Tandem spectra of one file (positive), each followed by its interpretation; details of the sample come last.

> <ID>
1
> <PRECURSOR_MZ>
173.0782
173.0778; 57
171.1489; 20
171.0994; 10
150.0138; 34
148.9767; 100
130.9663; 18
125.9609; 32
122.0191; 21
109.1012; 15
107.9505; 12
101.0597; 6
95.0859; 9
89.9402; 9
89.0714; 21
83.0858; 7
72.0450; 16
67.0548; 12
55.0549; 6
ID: Low-mass fragments fit 101.0597 C5H9O2+. tR 2.5 min.

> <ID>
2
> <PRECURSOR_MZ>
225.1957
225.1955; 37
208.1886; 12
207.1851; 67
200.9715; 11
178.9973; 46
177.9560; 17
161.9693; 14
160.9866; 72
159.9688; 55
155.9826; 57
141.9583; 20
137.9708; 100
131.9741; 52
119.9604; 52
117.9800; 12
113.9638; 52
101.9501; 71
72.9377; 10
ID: Not annotated. tR 2.5 min.

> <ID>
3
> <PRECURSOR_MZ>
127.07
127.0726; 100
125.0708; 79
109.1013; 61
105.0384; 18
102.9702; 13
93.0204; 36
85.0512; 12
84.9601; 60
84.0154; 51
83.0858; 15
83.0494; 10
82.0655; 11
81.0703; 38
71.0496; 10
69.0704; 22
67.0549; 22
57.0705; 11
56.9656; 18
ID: Unknown. tR 2.6 min.

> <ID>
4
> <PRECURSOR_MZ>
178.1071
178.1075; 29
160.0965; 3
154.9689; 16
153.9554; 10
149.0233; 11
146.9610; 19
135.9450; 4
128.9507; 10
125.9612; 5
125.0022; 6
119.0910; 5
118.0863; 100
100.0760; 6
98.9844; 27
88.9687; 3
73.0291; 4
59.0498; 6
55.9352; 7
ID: Low-mass fragments fit 118.0863 C5H12NO2+, 100.0760 C5H10NO+, 59.0498 C3H7O+. tR 2.6 min.

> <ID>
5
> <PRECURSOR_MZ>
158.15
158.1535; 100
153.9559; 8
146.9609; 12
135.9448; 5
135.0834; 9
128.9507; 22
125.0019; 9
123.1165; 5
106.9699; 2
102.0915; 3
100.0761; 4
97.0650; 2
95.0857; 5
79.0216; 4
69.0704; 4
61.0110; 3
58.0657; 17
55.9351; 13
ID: No confident match or formula. tR 2.8 min.

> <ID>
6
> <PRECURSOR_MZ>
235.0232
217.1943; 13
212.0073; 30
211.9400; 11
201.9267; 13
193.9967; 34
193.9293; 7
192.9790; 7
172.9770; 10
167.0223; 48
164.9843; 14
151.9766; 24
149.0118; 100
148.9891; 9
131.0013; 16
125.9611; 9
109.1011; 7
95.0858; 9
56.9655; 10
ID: No annotation. tR 2.8 min.

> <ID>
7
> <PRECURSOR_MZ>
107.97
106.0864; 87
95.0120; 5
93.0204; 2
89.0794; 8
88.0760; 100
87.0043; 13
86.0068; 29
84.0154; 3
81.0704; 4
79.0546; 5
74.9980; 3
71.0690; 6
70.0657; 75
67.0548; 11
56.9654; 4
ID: No confident match or formula. tR 2.5 min.

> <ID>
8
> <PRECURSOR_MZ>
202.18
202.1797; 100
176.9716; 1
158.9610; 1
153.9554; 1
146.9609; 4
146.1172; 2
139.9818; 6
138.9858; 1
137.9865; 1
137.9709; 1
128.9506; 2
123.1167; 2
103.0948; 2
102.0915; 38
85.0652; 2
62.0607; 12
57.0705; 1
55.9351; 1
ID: Low-mass fragments fit 102.0915 C5H12NO+, 85.0652 C5H9O+, 62.0607 C2H8NO+. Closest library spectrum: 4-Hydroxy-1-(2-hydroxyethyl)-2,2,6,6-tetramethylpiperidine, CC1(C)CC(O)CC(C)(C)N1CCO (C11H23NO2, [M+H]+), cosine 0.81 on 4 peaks; too weak to name it. tR 2.8 min.

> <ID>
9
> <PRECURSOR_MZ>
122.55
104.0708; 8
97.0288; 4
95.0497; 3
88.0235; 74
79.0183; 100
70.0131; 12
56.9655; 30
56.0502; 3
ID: Unassigned. tR 2.5 min.

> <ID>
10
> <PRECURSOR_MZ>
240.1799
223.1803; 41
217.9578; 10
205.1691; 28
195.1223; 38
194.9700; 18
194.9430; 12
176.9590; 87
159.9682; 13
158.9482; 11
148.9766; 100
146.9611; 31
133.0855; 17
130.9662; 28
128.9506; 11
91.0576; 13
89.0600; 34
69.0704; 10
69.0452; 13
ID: Low-mass fragments fit 69.0704 C5H9+. tR 2.6 min.

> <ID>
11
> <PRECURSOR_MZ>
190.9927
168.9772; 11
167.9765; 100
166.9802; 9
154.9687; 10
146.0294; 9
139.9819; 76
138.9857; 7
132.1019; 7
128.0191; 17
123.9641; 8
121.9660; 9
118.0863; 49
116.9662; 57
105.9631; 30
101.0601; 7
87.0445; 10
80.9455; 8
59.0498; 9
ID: Likely inorganic or metal-containing ion. Estimated probability 0.80. tR 2.6 min.

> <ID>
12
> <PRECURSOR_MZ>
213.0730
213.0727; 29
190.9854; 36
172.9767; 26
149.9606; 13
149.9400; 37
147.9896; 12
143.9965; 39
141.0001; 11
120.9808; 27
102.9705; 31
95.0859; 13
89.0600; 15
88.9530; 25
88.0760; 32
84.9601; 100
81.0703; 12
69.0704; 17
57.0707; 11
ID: Low-mass fragments fit 89.0600 C4H9O2+, 81.0703 C6H9+, 69.0704 C5H9+. Possible markers: 89.0600 (polyethylene glycol unit). tR 2.5 min.

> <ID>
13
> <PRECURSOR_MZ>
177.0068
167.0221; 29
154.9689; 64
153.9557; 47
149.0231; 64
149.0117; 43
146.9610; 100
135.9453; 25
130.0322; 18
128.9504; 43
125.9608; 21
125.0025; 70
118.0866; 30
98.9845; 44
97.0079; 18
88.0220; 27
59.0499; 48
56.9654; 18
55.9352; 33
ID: No confident match or formula. tR 2.8 min.

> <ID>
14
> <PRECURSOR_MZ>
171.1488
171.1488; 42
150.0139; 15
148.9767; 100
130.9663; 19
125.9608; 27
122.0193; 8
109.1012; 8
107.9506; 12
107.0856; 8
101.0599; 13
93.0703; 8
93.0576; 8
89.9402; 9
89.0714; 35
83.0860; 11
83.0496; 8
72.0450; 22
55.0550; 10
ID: Low-mass fragments fit 109.1012 C8H13+, 89.0714 C3H9N2O+, 83.0860 C6H11+, 72.0450 C3H6NO+, 55.0550 C4H7+. tR 2.6 min.

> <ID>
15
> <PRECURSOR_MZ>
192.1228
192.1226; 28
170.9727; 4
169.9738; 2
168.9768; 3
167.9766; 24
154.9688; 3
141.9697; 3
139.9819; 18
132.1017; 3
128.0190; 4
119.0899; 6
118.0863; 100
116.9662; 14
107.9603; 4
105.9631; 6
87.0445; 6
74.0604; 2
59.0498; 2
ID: Low-mass fragments fit 118.0863 C5H12NO2+, 87.0445 C4H7O2+. tR 2.7 min.

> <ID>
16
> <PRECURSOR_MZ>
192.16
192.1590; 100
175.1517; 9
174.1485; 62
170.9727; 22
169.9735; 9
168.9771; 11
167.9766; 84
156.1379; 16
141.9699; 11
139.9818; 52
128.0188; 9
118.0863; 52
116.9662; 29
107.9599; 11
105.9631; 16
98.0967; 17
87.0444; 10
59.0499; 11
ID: Low-mass fragments fit 118.0863 C5H12NO2+, 59.0499 C3H7O+. tR 2.7 min.

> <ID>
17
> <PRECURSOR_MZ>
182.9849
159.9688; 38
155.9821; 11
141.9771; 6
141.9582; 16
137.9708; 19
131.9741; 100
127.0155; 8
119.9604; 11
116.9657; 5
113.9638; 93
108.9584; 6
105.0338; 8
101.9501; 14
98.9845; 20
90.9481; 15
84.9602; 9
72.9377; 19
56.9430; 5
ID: Likely inorganic or metal-containing ion. Estimated probability 0.80. tR 2.6 min.

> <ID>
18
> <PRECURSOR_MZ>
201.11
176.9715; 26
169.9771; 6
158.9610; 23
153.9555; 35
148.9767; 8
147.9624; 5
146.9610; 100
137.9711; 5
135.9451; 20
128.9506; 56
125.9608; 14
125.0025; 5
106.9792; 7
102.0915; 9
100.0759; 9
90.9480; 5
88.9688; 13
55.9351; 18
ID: Unassigned. tR 2.8 min.

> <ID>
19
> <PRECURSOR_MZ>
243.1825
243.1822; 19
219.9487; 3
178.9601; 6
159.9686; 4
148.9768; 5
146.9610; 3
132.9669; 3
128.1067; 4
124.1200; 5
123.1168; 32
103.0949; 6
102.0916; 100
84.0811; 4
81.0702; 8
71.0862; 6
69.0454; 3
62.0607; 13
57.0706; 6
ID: Low-mass fragments fit 123.1168 C9H15+, 102.0916 C5H12NO+, 81.0702 C6H9+, 62.0607 C2H8NO+, 57.0706 C4H9+. tR 2.7 min.

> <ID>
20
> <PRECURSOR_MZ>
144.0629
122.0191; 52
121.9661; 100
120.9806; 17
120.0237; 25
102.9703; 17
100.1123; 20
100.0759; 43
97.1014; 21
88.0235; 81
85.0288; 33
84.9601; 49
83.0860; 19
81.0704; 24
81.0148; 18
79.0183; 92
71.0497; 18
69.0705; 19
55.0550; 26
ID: Not annotated. tR 2.5 min.

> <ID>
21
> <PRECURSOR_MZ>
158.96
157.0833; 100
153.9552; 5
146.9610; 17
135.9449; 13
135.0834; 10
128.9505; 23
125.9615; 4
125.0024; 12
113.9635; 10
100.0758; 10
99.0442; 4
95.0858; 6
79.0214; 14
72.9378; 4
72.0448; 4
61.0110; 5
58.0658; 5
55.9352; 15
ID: Unassigned. tR 2.8 min.

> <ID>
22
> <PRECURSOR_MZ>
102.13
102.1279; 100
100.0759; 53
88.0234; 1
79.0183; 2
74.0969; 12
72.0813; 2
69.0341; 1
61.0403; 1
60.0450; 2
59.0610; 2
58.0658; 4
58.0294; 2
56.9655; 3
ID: Low-mass fragments fit 74.0969 C4H12N+, 58.0658 C3H8N+. tR 2.8 min.

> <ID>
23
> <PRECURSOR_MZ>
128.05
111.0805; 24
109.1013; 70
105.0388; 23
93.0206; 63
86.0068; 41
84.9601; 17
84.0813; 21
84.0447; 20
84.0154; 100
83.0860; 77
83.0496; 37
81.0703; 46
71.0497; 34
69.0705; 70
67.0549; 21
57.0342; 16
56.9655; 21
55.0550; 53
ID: Unassigned. tR 2.6 min.

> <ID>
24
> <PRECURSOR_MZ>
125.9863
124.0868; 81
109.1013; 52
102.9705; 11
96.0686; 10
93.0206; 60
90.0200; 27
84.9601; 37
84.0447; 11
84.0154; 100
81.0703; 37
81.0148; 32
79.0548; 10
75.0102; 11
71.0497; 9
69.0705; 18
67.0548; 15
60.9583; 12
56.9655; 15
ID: No confident match or formula. tR 2.7 min.

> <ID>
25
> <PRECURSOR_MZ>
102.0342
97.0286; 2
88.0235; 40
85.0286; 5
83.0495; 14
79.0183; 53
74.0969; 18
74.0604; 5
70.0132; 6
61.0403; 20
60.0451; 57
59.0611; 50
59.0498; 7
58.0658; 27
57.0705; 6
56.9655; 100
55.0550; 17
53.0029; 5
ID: No annotation. tR 2.5 min.

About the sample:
Organism or sample type: Streptomyces griseoflavus
MS platform: Q Exactive
Preparation in this study: LC-purified hormaomycin analysed on a Q Exactive mass spectrometer.
Study design: LC-MS analysis of a liquid chromatography purified hormaomycin sample from Streptomyces griseoflavus W384. The single run serves as a reference for the natural product hormaomycin.
Strain: W384
Run type: standard
Method: Q Exactive
Material: hormaomycin (LC purified)
Study: hormaomycin (Streptomyces griseoflavus W384)
